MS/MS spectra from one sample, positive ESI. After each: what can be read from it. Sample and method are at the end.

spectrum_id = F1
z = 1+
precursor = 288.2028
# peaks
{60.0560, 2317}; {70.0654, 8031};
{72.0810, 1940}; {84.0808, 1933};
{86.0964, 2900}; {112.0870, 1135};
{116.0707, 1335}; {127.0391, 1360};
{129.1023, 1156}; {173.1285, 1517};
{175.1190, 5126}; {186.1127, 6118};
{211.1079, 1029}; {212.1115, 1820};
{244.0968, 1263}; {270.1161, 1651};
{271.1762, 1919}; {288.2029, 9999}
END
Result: Tentatively CCC(C)C(NC(=O)C(N)CCCN=C(N)N)C(=O)O or a related isomer (C12H25N5O3, [M+H]+). Likely class: Carboxylic acids and derivatives. Observed at 0.4 min.
Peaks: 288.2029 C12H26N5O3+ (precursor); 271.1762 C12H23N4O3+ loss of NH3; 186.1127 C9H16NO3+ loss of C3H10N4; 175.1190 C6H15N4O2+ loss of C6H11NO; 173.1285 C8H17N2O2+ loss of C4H9N3O; 129.1023 C6H13N2O+ loss of C6H13N3O2; 127.0391 C6H7O3+ loss of C6H19N5; 116.0707 C5H10NO2+ loss of C7H16N4O; 112.0870 C5H10N3+ loss of C7H16N2O3; 86.0964 C5H12N+; 84.0808 C5H10N+; 72.0810 C4H10N+; 70.0654 C4H8N+

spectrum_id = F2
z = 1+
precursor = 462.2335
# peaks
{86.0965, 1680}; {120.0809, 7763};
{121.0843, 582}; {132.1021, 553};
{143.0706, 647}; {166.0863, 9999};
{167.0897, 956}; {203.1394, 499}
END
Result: Fragments with one fitting formula: 143.0706 C7H11O3+, 132.1021 C6H14NO2+, 120.0809 C8H10N+, 86.0965 C5H12N+. Observed at 0.5 min.

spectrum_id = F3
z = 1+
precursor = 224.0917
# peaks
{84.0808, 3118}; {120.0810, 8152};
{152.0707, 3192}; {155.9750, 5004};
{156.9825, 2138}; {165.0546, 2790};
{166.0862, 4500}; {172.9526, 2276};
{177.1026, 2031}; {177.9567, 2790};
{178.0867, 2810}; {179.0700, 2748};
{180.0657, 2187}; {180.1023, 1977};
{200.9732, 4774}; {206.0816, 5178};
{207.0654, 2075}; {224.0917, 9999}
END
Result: C11H14NO4+; most likely C11H13NO4 as [M+H]+. No structure assigned. Observed at 0.9 min.
Peaks: 224.0917 C11H14NO4+ (precursor); 207.0654 C11H11O4+ loss of NH3; 206.0816 C11H12NO3+ loss of H2O; 180.1023 C10H14NO2+ loss of CO2; 180.0657 C9H10NO3+ loss of C2H4O; 179.0700 C10H11O3+ loss of CH3NO; 178.0867 C10H12NO2+ loss of CH2O2; 166.0862 C9H12NO2+ loss of C2H2O2; 165.0546 C9H9O3+ loss of C2H5NO; 152.0707 C8H10NO2+ loss of C3H4O2; 120.0810 C8H10N+ loss of C3H4O4; 84.0808 C5H10N+ loss of C6H4O4

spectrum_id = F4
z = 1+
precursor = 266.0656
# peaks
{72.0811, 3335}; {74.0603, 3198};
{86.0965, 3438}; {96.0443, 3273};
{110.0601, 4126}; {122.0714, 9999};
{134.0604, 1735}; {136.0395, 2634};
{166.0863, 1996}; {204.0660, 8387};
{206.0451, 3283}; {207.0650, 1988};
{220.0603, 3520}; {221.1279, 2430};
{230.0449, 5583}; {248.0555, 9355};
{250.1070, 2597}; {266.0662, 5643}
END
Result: C12H12NO6+; most likely C12H11NO6 as [M+H]+. No structure assigned. Observed at 1.2 min.
Peaks: 266.0662 C12H12NO6+ (precursor); 248.0555 C12H10NO5+ loss of H2O; 230.0449 C12H8NO4+ loss of 2 H2O; 220.0603 C11H10NO4+ loss of CH2O2; 207.0650 C11H11O4+ loss of CHNO2; 206.0451 C10H8NO4+ loss of C2H4O2; 204.0660 C11H10NO3+ loss of CH2O3; 166.0863 C9H12NO2+ loss of C3O4; 136.0395 C7H6NO2+ loss of C5H6O4; 134.0604 C8H8NO+ loss of C4H4O5; 110.0601 C6H8NO+ loss of C6H4O5; 96.0443 C5H6NO+ loss of C7H6O5

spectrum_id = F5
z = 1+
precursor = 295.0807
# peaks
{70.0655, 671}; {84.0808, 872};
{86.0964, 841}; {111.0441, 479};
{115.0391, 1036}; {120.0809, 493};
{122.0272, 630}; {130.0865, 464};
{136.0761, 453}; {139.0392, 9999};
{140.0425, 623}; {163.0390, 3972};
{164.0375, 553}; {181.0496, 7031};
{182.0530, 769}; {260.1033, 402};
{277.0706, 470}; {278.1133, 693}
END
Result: Best ion formula, uncertain: C14H15O7+. Observed at 1.9 min.
Peaks: 277.0706 C14H13O6+ loss of H2O; 181.0496 C9H9O4+ loss of C5H6O3; 163.0390 C9H7O3+ loss of C5H8O4; 139.0392 C7H7O3+ loss of C7H8O4; 115.0391 C5H7O3+ loss of C9H8O4; 111.0441 C6H7O2+ loss of C8H8O5

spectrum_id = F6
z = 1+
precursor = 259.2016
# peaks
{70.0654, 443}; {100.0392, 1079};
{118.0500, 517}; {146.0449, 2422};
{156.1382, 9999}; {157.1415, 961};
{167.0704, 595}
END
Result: Best ion formula, uncertain: C13H27N2O3+. Observed at 2.0 min.
Chance of each structure for C13H26N2O3 [M+H]+: 2-[3-(hexanoylamino)propyl-dimethylazaniumyl]acetate, CCCCCC(=O)NCCC[N+](C)(C)CC(=O)[O-], p=0.44; something else, p=0.56
Peaks: 156.1382 C9H18NO+ loss of C4H9NO2; 118.0500 C4H8NO3+ loss of C9H19N; 100.0392 C4H6NO2+ loss of C9H21NO; 70.0654 C4H8N+ loss of C9H19NO3

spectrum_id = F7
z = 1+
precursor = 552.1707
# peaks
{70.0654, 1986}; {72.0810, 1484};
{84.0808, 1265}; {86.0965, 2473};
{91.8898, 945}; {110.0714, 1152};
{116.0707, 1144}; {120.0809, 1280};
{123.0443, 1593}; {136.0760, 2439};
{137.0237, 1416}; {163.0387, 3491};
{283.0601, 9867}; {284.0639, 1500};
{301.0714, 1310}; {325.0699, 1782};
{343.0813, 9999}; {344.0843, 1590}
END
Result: Best ion formula, uncertain: C25H30NO13+. Observed at 2.4 min.
Peaks: 343.0813 C18H15O7+; 325.0699 C18H13O6+; 301.0714 C16H13O6+; 283.0601 C16H11O5+; 163.0387 C9H7O3+; 137.0237 C7H5O3+; 123.0443 C7H7O2+

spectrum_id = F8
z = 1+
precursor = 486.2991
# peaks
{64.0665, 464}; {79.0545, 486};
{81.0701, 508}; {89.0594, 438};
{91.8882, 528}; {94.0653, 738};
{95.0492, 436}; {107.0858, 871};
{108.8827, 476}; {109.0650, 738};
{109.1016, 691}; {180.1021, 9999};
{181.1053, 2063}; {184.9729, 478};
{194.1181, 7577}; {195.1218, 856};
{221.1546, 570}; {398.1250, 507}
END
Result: Tentative formulas, best first: C24H44N3O5S+ 0.14. Fragments with one fitting formula: 109.1016 C8H13+, 109.0650 C7H9O+, 107.0858 C8H11+, 94.0653 C6H8N+, 81.0701 C6H9+. Observed at 4.1 min.

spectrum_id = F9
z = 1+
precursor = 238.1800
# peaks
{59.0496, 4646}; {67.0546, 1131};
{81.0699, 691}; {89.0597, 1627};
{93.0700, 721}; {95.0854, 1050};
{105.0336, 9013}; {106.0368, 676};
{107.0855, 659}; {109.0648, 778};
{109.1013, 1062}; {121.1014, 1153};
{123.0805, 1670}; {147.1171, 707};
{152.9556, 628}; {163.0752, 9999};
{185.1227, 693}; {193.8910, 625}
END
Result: The ion is C14H24NO2+. Observed at 4.6 min.
Peaks: 147.1171 C11H15+ loss of C3H9NO2; 123.0805 C8H11O+ loss of C6H13NO; 121.1014 C9H13+ loss of C5H11NO2; 109.1013 C8H13+ loss of C6H11NO2; 109.0648 C7H9O+ loss of C7H15NO; 107.0855 C8H11+ loss of C6H13NO2; 105.0336 C7H5O+ loss of C7H19NO; 95.0854 C7H11+ loss of C7H13NO2; 93.0700 C7H9+ loss of C7H15NO2; 81.0699 C6H9+ loss of C8H15NO2; 67.0546 C5H7+ loss of C9H17NO2; 59.0496 C3H7O+ loss of C11H17NO

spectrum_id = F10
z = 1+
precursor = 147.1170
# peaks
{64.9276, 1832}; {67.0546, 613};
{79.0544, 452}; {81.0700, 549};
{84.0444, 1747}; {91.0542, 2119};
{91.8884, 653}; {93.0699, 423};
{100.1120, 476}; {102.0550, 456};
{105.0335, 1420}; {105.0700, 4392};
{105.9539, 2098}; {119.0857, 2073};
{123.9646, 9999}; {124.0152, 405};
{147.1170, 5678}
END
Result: Best ion formula, uncertain: C11H15+. Much of the strong signal is not assigned to this ion. Observed at 4.6 min.

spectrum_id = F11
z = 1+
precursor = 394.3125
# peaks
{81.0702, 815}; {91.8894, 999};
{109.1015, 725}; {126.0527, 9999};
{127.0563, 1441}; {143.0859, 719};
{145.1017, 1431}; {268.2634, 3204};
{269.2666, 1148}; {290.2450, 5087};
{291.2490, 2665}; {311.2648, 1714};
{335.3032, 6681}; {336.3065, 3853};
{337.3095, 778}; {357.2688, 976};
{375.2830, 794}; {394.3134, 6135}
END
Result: Fragments with one fitting formula: 145.1017 C11H13+, 143.0859 C11H11+, 109.1015 C8H13+, 81.0702 C6H9+. Observed at 4.7 min.

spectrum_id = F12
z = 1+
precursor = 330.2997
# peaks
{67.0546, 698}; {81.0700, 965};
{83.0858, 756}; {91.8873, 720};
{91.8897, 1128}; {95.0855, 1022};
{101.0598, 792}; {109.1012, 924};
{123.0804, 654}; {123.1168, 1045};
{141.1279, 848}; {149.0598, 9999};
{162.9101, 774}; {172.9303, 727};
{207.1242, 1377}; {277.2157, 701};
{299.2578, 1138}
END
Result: The ion is C19H40NO3+. A better scan would help confirm this. Observed at 6.9 min.

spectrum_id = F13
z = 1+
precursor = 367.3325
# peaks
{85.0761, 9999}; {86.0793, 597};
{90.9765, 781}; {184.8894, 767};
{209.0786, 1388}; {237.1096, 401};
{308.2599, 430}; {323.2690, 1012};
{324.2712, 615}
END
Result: Tentative formulas, best first: C22H43N2O2+ 0.20. Fragments with one fitting formula: 85.0761 C4H9N2+. Observed at 7.1 min.

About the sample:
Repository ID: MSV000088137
